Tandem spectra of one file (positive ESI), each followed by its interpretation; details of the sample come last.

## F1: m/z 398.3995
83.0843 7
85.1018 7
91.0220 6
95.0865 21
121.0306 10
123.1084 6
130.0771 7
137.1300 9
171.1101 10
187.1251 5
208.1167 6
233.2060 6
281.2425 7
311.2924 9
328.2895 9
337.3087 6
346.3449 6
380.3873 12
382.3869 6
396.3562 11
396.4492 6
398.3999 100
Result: Best ion formula, uncertain: C25H52NO2+. Retention time: 8.0 min.

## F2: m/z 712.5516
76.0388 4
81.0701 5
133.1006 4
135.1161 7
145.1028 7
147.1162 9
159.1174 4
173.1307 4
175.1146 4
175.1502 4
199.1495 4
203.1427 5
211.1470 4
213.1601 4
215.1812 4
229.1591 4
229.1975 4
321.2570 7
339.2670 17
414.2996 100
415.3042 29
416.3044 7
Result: Tentatively CCCCCC=CCC=CCCCCCCCC(=O)OC1CCC2(C)C(CCC3C2CC(O)C2(C)C(C(C)CCC(=O)NCC(=O)O)CCC32)C1 or a related isomer (C44H73NO6, [M+H]+). Class: Steroids and steroid derivatives. Retention time: 8.0 min.
Annotated peaks: 414.2996: C26H40NO3+; 339.2670: C24H35O+; 321.2570: C24H33+; 203.1427: C14H19O+; 159.1174: C12H15+; 147.1162: C11H15+; 135.1161: C10H15+; 133.1006: C10H13+; 81.0701: C6H9+
Chance of each structure for C44H73NO6 [M+H]+: 0.35 CCCCCC=CCC=CCCCCCCCC(=O)OC1CCC2(C)C(CCC3C2CC(O)C2(C)C(C(C)CCC(=O)NCC(=O)O)CCC32)C1; 0.06 CCCCCC=CCC=CCCCCCCCC(=O)OC1CCC2(C)C(C1)CC(O)C1C2CCC2(C)C(C(C)CCC(=O)NCC(=O)O)CCC12 (in silico); 0.59 something else

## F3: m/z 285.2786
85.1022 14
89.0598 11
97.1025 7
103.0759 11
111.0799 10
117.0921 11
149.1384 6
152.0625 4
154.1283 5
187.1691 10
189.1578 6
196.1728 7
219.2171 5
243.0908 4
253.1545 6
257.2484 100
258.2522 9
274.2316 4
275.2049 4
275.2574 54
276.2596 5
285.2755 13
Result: Composition C18H37O2+; not identified further. Retention time: 8.0 min.

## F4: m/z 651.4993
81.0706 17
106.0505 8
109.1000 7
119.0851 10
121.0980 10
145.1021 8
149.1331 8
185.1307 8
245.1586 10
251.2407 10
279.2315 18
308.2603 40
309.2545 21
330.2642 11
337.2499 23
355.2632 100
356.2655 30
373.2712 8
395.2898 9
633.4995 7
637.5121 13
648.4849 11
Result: Small ions: 119.0851 C9H11+. No confident formula. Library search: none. Retention time: 8.0 min.

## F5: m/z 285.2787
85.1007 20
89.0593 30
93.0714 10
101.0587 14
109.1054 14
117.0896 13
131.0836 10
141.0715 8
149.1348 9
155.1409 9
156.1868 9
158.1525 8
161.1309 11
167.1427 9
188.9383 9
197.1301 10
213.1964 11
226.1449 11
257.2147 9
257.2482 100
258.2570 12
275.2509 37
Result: [M+H]+ of C18H36O2; probably ethyl hexadecanoate, CCCCCCCCCCCCCCCC(=O)OCC or a near isomer. Class: Fatty Acyls. Retention time: 8.0 min.
Annotated peaks: 257.2482: C16H33O2+ loss of C2H4; 101.0587: C5H9O2+ loss of C13H28; 85.1007: C6H13+
Chance of each structure for C18H36O2 [M+H]+: 0.36 ethyl hexadecanoate, CCCCCCCCCCCCCCCC(=O)OCC; 0.08 stearic acid, CCCCCCCCCCCCCCCCCC(=O)O; 0.56 something else

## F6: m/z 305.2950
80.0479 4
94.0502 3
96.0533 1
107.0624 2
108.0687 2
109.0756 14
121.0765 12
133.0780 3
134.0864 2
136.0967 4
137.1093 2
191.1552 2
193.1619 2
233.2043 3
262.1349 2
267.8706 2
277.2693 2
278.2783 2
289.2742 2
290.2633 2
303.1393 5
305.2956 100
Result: Ion C20H37N2+, likely [M+H]+ of C20H36N2; structure open. Retention time: 8.0 min.

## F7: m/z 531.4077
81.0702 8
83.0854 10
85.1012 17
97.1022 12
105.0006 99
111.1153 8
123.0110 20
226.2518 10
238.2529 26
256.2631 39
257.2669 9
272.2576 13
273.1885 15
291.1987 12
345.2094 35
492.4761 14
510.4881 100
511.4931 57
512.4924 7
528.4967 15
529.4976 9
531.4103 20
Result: Composition C30H59O5S+; not identified further. A better scan would help confirm this. Some main peaks are unassigned, so the spectrum may be mixed. Retention time: 8.1 min.

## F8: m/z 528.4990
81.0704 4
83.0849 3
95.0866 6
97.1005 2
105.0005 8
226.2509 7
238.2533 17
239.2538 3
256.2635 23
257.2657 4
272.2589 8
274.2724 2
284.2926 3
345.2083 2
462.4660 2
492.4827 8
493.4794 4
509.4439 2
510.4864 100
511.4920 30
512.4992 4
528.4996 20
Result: A weak lead: Cer 32:0;O3, C32H65NO4, [M+H]+. A better scan would help confirm this. Retention time: 8.1 min.
Annotated peaks: 528.4996: precursor; 510.4864: C32H64NO3+ loss of H2O; 272.2589: C16H34NO2+; 256.2635: C16H34NO+; 238.2533: C16H32N+; 81.0704: C6H9+

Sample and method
Source: Homo sapiens
Instrument: maXis
Material: feces (swab extract)
Extract: 90% ethanol
Method: RP C18 LC-MS/MS positive, maXis qTOF
Title: AMG 500 antibiotics 09222016
